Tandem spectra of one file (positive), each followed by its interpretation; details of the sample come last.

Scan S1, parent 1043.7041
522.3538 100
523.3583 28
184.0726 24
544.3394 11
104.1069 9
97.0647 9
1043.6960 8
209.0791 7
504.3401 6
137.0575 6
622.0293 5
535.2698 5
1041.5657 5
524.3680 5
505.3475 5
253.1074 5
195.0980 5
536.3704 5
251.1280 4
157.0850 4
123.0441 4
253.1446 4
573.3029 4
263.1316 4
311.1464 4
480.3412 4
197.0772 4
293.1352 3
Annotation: Ion formula C52H105N2O14P2+; adduct and structure open. Some main peaks are unassigned, so the spectrum may be mixed. It comes off at 433 s.

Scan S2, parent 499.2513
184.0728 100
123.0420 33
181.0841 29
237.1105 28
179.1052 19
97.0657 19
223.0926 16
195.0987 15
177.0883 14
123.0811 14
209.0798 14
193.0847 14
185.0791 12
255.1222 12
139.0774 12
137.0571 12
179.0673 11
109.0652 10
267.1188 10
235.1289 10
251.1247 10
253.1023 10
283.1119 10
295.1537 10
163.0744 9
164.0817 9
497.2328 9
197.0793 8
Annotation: Fragments with one fitting formula: 109.0652 C7H9O+. It comes off at 437 s.

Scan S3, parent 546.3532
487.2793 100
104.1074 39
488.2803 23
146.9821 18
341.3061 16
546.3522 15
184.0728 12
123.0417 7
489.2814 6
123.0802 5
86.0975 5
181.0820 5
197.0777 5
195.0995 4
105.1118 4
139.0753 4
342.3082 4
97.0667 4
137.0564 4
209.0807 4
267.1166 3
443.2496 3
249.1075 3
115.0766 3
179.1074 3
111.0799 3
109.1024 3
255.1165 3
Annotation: Ion formula C26H54NNaO7P+; adduct and structure open. It comes off at 460 s.

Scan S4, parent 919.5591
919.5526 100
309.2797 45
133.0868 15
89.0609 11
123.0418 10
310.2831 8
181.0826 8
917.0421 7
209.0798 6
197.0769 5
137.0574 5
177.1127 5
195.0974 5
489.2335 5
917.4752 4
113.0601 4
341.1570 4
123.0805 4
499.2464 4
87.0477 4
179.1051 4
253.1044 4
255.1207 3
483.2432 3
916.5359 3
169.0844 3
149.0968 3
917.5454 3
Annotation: Fragments with one fitting formula: 149.0968 C10H13O+, 133.0868 C6H13O3+, 113.0601 C6H9O2+. Often a marker: 133.0868 (polyethylene glycol unit); isomers are possible. It comes off at 480 s.

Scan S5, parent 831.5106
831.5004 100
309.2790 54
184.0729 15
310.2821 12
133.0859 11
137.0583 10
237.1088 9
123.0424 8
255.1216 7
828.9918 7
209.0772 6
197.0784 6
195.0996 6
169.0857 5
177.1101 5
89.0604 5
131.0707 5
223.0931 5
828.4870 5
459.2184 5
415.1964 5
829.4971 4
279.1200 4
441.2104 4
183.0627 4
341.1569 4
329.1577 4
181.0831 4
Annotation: Fragments with one fitting formula: 133.0859 C6H13O3+, 131.0707 C6H11O3+, 89.0604 C4H9O2+. Often a marker: 133.0859 (polyethylene glycol unit); isomers are possible. It comes off at 481 s.

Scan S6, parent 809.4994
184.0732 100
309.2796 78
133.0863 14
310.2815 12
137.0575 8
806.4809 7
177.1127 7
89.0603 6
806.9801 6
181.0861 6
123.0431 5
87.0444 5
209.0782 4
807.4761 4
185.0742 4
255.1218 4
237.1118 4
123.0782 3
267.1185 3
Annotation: Fragments with one fitting formula: 133.0863 C6H13O3+, 89.0603 C4H9O2+. It comes off at 485 s.

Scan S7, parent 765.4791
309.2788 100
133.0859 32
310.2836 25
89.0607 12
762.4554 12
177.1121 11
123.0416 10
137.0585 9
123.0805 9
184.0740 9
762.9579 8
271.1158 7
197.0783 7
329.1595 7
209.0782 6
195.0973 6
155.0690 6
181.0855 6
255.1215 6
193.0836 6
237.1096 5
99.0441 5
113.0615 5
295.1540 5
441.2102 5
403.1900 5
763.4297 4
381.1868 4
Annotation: Fragments with one fitting formula: 133.0859 C6H13O3+, 99.0441 C5H7O2+. Often a marker: 133.0859 (polyethylene glycol unit); isomers are possible. It comes off at 486 s.

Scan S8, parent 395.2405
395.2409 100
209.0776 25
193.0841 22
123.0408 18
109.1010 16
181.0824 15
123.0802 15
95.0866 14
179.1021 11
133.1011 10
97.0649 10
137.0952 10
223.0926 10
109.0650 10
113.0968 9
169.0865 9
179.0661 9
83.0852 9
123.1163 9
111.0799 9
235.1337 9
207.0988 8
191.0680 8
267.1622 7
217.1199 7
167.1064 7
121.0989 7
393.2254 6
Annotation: Tentative composition C20H36NaO6+. A better scan would help confirm this. Estimated probability 0.72. It comes off at 488 s.
Peak formulas, by exact mass: 83.0852 C6H11+; 95.0866 C7H11+; 97.0649 C6H9O+; 109.0650 C7H9O+; 109.1010 C8H13+; 111.0799 C7H11O+; 113.0968 C7H13O+; 123.1163 C9H15+; 133.1011 C10H13+; 167.1064 C10H15O2+; 169.0865 C9H13O3+; 191.0680 C9H12NaO3+; 193.0841 C9H14NaO3+; 217.1199 C12H18NaO2+; 395.2409 precursor

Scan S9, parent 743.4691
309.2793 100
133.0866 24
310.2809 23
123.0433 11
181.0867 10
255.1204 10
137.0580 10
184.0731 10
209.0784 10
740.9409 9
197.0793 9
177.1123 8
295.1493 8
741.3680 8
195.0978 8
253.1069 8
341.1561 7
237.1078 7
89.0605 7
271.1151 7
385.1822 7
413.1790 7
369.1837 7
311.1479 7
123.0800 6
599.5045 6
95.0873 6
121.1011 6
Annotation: Fragments with one fitting formula: 133.0866 C6H13O3+, 121.1011 C9H13+, 89.0605 C4H9O2+. Often a marker: 133.0866 (polyethylene glycol unit); isomers are possible. It comes off at 488 s.

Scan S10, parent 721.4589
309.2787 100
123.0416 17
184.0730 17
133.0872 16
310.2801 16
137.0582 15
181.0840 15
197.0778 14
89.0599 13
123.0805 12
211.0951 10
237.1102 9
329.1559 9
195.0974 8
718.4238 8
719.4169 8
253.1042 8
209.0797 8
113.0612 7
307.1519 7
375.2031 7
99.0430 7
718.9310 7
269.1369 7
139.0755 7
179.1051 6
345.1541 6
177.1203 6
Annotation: Fragments with one fitting formula: 89.0599 C4H9O2+. It comes off at 489 s.

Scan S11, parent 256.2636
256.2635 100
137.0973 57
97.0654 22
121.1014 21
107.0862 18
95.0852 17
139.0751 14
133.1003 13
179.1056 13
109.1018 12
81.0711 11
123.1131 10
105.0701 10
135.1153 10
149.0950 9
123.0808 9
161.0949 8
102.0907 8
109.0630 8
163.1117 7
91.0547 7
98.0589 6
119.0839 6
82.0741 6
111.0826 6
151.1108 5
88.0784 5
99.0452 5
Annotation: Ion formula C16H34NO+; adduct and structure open. It comes off at 496 s.

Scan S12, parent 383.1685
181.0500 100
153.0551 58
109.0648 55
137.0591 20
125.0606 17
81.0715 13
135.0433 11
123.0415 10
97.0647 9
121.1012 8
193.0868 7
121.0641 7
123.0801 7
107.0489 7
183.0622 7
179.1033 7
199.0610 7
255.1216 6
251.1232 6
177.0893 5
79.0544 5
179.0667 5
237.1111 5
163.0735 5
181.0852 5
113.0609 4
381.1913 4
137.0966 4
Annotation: Fragments with one fitting formula: 153.0551 C8H9O3+, 125.0606 C7H9O2+, 121.1012 C9H13+, 109.0648 C7H9O+, 97.0647 C6H9O+, 79.0544 C6H7+. It comes off at 500 s.

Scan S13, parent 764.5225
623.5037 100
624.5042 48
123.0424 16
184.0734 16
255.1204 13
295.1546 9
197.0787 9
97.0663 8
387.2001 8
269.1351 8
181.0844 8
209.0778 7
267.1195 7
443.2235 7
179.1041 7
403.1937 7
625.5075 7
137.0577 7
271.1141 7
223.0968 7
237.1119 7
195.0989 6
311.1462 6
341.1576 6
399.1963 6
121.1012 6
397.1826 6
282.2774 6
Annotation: Ion formula C43H75NO8P+; adduct and structure open. It comes off at 516 s.

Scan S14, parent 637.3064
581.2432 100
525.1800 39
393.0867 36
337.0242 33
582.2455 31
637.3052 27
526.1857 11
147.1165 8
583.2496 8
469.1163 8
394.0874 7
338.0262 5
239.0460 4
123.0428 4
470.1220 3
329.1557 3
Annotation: Tentative composition C33H51O8P2+. Estimated probability 0.58. It comes off at 522 s.
Peak formulas, by exact mass: 147.1165 C11H15+; 239.0460 C4H17O7P2+; 337.0242 C11H15O8P2+; 393.0867 C15H23O8P2+; 581.2432 C29H43O8P2+ loss of C4H8; 637.3052 precursor
Ranked candidates for C33H50O8P2 [M+H]+: CC(C)(C)c1ccc(OP2(=O)OCC3(CO2)COP(=O)(Oc2ccc(C(C)(C)C)cc2C(C)(C)C)OC3)c(C(C)(C)C)c1 (0.47); not listed (0.53)

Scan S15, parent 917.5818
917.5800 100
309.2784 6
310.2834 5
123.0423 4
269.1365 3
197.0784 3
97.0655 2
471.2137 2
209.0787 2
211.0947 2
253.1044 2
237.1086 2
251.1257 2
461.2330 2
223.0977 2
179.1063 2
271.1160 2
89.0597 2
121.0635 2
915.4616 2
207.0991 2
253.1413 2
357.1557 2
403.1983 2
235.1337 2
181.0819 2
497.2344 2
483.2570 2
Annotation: Fragments with one fitting formula: 97.0655 C6H9O+, 89.0597 C4H9O2+. Often a marker: 89.0597 (polyethylene glycol unit); isomers are possible. It comes off at 524 s.

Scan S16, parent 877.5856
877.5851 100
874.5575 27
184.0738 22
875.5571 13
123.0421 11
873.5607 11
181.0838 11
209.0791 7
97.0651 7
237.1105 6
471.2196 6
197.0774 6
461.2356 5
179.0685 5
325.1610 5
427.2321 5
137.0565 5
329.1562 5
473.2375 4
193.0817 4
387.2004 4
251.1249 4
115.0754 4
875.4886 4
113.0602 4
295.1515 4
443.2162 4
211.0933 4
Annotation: Fragments with one fitting formula: 115.0754 C6H11O2+, 113.0602 C6H9O2+, 97.0651 C6H9O+. It comes off at 530 s.

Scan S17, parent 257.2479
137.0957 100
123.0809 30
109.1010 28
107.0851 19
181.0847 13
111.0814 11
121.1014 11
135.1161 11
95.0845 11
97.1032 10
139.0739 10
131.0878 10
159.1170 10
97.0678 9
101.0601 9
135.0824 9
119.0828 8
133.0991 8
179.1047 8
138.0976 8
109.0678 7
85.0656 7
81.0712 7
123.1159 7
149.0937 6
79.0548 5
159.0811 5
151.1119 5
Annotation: Tentative composition C16H33O2+. Possibly formed in the source. It comes off at 530 s.

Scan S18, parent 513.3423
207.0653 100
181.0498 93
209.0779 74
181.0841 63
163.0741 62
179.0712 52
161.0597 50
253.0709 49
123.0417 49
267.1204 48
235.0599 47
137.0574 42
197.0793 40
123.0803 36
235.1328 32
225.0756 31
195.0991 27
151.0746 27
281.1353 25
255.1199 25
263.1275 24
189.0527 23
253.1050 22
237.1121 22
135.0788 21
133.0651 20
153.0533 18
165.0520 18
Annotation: Tentative composition C28H49O8+. A better scan would help confirm this. It comes off at 547 s.

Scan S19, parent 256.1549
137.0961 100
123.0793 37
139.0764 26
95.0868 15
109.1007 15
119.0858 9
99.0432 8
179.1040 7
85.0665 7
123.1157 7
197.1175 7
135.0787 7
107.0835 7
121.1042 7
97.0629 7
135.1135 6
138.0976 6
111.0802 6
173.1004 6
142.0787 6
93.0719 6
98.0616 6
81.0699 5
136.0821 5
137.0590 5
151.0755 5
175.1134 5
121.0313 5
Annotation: Tentative composition C13H22NO4+. A better scan would help confirm this. Estimated probability 0.87. It comes off at 551 s.
Peak formulas, by exact mass: 81.0699 C6H9+; 95.0868 C7H11+; 109.1007 C8H13+; 111.0802 C7H11O+; 119.0858 C9H11+; 137.0961 C9H13O+; 139.0764 C8H11O2+; 151.0755 C9H11O2+; 197.1175 C11H17O3+ loss of C2H5NO

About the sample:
Organism listed for the study: Homo sapiens
MS platform: maXis
Extract: ethanol
Method: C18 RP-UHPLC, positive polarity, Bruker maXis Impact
Title: CIAO C18-LC-MS/MS Positive Polarity
Keywords: fecal, plasma, food
Repository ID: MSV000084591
